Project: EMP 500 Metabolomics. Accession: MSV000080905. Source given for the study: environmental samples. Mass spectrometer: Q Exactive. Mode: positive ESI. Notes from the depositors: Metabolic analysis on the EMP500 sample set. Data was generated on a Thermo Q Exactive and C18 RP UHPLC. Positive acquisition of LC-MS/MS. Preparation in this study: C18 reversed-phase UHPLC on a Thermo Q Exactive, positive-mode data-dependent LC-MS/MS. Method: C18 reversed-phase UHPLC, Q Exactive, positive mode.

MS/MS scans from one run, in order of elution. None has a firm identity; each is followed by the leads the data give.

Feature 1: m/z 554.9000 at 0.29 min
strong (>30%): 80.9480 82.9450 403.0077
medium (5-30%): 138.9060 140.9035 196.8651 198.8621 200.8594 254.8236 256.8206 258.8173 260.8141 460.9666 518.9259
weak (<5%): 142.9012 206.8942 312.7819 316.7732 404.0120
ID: Likely inorganic or metal-containing ion.

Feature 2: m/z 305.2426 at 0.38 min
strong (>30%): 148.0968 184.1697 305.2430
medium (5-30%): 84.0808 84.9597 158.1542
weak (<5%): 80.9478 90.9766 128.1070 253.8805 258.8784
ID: Formula candidates: C15H33N2O4+, score 0.49. Fragments with one fitting formula: 158.1542 C9H20NO+, 148.0968 C6H14NO3+, 84.0808 C5H10N+.

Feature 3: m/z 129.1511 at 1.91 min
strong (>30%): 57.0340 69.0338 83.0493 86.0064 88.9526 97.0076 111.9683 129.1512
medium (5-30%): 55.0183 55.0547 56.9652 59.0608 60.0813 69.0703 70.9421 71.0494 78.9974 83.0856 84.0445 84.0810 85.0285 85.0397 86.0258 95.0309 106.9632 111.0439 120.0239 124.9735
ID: Fragments with one fitting formula: 60.0813 C3H10N+.

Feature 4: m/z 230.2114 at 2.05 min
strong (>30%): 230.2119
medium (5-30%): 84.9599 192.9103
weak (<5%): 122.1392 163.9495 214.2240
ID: Ion formula probably C13H28NO2+.

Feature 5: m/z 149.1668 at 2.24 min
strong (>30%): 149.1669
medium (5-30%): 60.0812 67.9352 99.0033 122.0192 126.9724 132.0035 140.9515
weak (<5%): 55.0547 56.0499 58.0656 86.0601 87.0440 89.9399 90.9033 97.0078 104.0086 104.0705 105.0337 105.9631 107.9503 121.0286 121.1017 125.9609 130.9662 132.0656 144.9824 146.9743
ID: Fragments with one fitting formula: 60.0812 C3H10N+.

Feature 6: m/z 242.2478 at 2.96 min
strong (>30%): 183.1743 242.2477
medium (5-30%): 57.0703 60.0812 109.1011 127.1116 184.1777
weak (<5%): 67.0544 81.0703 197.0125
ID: Ion C15H32NO+, likely [M]+ of C15H32NO; structure open.
Annotated peaks: 57.0703 C4H9+; 60.0812 C3H10N+; 67.0544 C5H7+; 109.1011 C8H13+; 127.1116 C8H15O+; 183.1743 C12H23O+ (loss of C3H9N); 242.2477 C15H32NO+ (precursor)
Candidates for C15H32NO [M]+, with the chance of each: CCCCCCCC(=O)CCCC[N+](C)(C)C (in silico) 20%; none of these 80%

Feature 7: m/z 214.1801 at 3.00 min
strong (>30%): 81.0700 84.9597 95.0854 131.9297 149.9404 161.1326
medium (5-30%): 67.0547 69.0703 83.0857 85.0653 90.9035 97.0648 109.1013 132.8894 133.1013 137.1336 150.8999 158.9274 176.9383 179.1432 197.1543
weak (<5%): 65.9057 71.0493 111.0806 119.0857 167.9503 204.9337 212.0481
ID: Ion C12H24NO2+, likely [M+NH4]+ of C12H20O2; structure open.
Annotated peaks: 67.0547 C5H7+; 69.0703 C5H9+; 71.0493 C4H7O+; 81.0700 C6H9+; 83.0857 C6H11+; 85.0653 C5H9O+; 95.0854 C7H11+; 97.0648 C6H9O+; 109.1013 C8H13+; 111.0806 C7H11O+; 119.0857 C9H11+ (loss of C3H13NO2); 133.1013 C10H13+ (loss of C2H11NO2); 161.1326 C12H17+ (loss of 2 H2O + NH3); 179.1432 C12H19O+ (loss of H2O + NH3); 197.1543 C12H21O2+ (loss of NH3)

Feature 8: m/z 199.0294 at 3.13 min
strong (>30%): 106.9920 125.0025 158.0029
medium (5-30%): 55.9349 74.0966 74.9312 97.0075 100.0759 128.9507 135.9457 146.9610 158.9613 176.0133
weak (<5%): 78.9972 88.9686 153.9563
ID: Unassigned.
